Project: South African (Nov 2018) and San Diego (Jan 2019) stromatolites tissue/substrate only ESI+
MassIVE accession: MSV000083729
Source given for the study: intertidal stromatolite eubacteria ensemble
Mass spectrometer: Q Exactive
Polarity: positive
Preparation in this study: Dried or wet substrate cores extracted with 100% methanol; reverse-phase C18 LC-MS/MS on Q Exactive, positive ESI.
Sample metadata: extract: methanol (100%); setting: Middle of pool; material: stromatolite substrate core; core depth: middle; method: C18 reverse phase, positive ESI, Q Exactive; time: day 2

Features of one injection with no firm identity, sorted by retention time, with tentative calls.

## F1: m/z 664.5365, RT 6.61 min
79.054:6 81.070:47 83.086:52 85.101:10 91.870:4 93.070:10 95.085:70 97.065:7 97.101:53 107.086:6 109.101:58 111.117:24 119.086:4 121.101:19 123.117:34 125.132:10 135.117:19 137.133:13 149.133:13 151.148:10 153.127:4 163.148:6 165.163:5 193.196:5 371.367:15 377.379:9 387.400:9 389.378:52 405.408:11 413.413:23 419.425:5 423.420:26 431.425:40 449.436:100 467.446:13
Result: Best ion formula, uncertain: C36H74NO9+. This ion alone may not settle the call.
Annotated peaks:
  79.054 = C6H7+
  81.070 = C6H9+
  83.086 = C6H11+
  85.101 = C6H13+
  93.070 = C7H9+
  95.085 = C7H11+
  97.065 = C6H9O+
  97.101 = C7H13+
  107.086 = C8H11+
  109.101 = C8H13+
  111.117 = C8H15+
  119.086 = C9H11+
  123.117 = C9H15+
  125.132 = C9H17+
  135.117 = C10H15+
  137.133 = C10H17+
  149.133 = C11H17+
  151.148 = C11H19+
  153.127 = C10H17O+
  163.148 = C12H19+
  165.163 = C12H21+
  193.196 = C14H25+
  423.420 = C28H55O2+
  467.446 = C30H59O3+

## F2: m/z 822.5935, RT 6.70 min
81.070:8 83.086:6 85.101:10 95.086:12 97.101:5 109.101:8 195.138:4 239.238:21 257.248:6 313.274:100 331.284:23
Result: By mass alone: 109.101 C8H13+, 95.086 C7H11+, 85.101 C6H13+, 83.086 C6H11+, 81.070 C6H9+. No formula scored well. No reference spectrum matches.

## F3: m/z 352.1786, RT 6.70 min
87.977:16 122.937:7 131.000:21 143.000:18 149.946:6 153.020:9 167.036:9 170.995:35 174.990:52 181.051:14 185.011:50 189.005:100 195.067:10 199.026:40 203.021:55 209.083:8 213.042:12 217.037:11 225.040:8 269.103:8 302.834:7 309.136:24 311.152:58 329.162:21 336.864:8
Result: Likely metal adduct ion.

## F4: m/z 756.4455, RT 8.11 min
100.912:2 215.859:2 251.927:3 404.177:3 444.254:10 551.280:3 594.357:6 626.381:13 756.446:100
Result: Candidate ion formulas, none certain: C46H62NO8+, score 0.16. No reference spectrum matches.

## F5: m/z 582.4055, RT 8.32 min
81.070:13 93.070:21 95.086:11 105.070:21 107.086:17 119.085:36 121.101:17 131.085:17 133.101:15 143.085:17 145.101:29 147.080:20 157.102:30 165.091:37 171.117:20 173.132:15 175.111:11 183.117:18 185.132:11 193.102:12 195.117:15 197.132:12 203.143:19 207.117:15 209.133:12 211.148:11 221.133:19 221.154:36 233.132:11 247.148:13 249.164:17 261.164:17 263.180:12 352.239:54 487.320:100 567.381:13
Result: By mass alone: 173.132 C13H17+, 171.117 C13H15+, 157.102 C12H13+, 145.101 C11H13+, 143.085 C11H11+, 133.101 C10H13+, 131.085 C10H11+, 119.085 C9H11+, 107.086 C8H11+, 105.070 C8H9+, 95.086 C7H11+, 93.070 C7H9+, 81.070 C6H9+. No formula scored well. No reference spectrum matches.

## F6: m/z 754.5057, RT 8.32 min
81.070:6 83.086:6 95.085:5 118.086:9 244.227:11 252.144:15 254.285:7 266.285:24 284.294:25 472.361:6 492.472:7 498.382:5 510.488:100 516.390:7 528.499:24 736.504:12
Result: By mass alone: 118.086 C5H12NO2+, 83.086 C6H11+, 81.070 C6H9+. No formula scored well. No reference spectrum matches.

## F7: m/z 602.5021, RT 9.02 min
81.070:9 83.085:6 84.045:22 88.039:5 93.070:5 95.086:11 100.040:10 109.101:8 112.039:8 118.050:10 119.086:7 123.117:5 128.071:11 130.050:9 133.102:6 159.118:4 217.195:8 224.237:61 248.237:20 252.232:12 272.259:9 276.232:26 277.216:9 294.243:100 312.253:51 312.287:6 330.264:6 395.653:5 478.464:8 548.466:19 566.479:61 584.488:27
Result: By mass alone: 133.102 C10H13+, 130.050 C5H8NO3+, 128.071 C6H10NO2+, 119.086 C9H11+, 118.050 C4H8NO3+, 112.039 C5H6NO2+, 109.101 C8H13+, 100.040 C4H6NO2+, 95.086 C7H11+, 84.045 C4H6NO+, 83.085 C6H11+, 81.070 C6H9+. Often a marker: 84.045 (glutamate or glutamine fragment); isomers are possible. No formula scored well. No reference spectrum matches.

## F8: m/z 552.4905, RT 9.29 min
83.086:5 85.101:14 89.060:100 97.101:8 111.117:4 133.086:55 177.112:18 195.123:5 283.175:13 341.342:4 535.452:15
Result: By mass alone: 133.086 C6H13O3+, 97.101 C7H13+, 89.060 C4H9O2+, 85.101 C6H13+, 83.086 C6H11+. Often a marker: 133.086 (polyethylene glycol unit), 89.060 (polyethylene glycol unit); isomers are possible. No formula scored well. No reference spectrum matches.

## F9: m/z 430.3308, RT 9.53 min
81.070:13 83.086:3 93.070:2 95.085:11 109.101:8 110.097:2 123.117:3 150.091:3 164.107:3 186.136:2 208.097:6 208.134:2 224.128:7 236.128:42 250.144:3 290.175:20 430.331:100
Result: Best ion formula, uncertain: C27H44NO3+.
Annotated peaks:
  81.070 = C6H9+
  83.086 = C6H11+
  93.070 = C7H9+
  95.085 = C7H11+
  109.101 = C8H13+
  110.097 = C7H12N+
  123.117 = C9H15+
  150.091 = C9H12NO+
  164.107 = C10H14NO+
  208.097 = C11H14NO3+
  224.128 = C12H18NO3+
  236.128 = C13H18NO3+
  250.144 = C14H20NO3+
  290.175 = C17H24NO3+
  430.331 = precursor

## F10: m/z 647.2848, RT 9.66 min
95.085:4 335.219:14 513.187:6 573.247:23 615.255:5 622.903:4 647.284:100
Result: C36H40N4NaO6+; most likely C36H40N4O6 as [M+Na]+. No structure assigned. Likely class: Tetrapyrroles and derivatives. This ion alone may not settle the call.
Annotated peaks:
  95.085 = C7H11+
  647.284 = precursor

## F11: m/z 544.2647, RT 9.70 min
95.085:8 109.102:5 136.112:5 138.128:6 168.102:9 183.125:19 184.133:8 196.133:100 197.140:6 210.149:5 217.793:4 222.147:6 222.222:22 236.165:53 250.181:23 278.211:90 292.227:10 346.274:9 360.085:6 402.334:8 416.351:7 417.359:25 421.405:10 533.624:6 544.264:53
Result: By mass alone: 138.128 C9H16N+, 95.085 C7H11+. Candidate ion formulas, none certain: C28H38N3O8+, score 0.22. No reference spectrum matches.

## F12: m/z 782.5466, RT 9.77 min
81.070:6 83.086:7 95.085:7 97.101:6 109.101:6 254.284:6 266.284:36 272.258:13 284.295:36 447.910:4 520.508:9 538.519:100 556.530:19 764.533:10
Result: By mass alone: 109.101 C8H13+, 97.101 C7H13+, 95.085 C7H11+, 83.086 C6H11+, 81.070 C6H9+. No formula scored well. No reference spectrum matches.

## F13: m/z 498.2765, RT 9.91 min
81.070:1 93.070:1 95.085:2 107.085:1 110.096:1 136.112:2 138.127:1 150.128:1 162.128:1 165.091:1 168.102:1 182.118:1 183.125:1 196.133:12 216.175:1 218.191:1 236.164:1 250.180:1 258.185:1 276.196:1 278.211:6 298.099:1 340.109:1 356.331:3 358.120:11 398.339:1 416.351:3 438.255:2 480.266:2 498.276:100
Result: Best ion formula, uncertain: C28H37FN3O4+.
Annotated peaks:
  81.070 = C6H9+
  93.070 = C7H9+
  95.085 = C7H11+
  107.085 = C8H11+
  110.096 = C7H12N+
  136.112 = C9H14N+
  162.128 = C11H16N+
  165.091 = C10H13O2+
  168.102 = C9H14NO2+
  196.133 = C11H18NO2+
  216.175 = C15H22N+
  236.164 = C14H22NO2+
  250.180 = C15H24NO2+
  278.211 = C17H28NO2+
  298.099 = C16H13FN3O2+
  340.109 = C18H15FN3O3+
  358.120 = C18H17FN3O4+
  438.255 = C26H33FN3O2+ (C2H4O2 lost)
  480.266 = C28H35FN3O3+ (H2O lost)
  498.276 = precursor

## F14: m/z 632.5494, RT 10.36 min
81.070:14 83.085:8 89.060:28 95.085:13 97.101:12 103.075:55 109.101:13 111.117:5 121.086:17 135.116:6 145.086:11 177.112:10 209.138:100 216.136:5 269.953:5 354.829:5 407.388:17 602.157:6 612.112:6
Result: By mass alone: 145.086 C7H13O3+, 135.116 C10H15+, 111.117 C8H15+, 109.101 C8H13+, 103.075 C5H11O2+, 97.101 C7H13+, 95.085 C7H11+, 89.060 C4H9O2+, 83.085 C6H11+, 81.070 C6H9+. Often a marker: 89.060 (polyethylene glycol unit); isomers are possible. No formula scored well. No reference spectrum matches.
